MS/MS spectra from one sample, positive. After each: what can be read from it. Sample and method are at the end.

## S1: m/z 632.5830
283.2632 100 C18H35O2+
269.2473 78 C17H33O2+
297.2787 67 C19H37O2+
255.2318 46 C16H31O2+
311.2944 12 C20H39O2+
89.0598 8
85.1013 5 C6H13+
95.0854 4 C7H11+
241.2181 4
144.1845 3
374.4612 3
Interpretation: Ion C37H78NO6+, likely [M+NH4]+ of C37H74O6; structure open. Confidence 0.83. RT = 8.6 min.
Possible structures for C37H74O6 [M+NH4]+ (probability): CCCCCCCCCCCCCCCCCCCCCCCCCCCCC(=O)OCCOCCOCCOCCO (in silico) (14%); CCCCCCCCCCCCCCCC(=O)OCCOCCOCCOCCOCCCCCCCCCCCCC (9%); something else (77%)

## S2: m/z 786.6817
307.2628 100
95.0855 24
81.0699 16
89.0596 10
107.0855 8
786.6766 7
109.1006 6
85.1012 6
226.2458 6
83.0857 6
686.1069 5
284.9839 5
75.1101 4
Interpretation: By mass alone: 109.1006 C8H13+, 107.0855 C8H11+, 95.0855 C7H11+, 89.0596 C4H9O2+, 85.1012 C6H13+, 83.0857 C6H11+, 81.0699 C6H9+. No confident formula. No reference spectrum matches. RT = 9.2 min

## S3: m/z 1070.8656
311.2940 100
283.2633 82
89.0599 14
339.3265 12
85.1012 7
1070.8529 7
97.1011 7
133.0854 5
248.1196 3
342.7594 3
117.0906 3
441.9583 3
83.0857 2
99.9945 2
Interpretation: By mass alone: 97.1011 C7H13+, 89.0599 C4H9O2+, 85.1012 C6H13+. No confident formula. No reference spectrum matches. RT = 9.3 min

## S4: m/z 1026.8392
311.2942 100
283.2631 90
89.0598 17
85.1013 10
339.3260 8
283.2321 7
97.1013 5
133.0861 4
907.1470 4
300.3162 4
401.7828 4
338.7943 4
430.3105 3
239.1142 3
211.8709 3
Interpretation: By mass alone: 89.0598 C4H9O2+, 85.1013 C6H13+. No confident formula. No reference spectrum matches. RT = 9.4 min

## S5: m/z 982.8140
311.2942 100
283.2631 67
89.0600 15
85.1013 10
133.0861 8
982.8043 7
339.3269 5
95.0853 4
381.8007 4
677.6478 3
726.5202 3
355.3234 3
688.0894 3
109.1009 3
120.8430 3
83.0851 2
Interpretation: By mass alone: 133.0861 C6H13O3+, 89.0600 C4H9O2+, 85.1013 C6H13+. No confident formula. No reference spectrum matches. RT = 9.6 min

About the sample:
Study organism: Homo sapiens
Mass spectrometer: Q Exactive
Extract: ethanol
Material: surface swab
Setting: house
Project: Homechem LCMS data
Keywords: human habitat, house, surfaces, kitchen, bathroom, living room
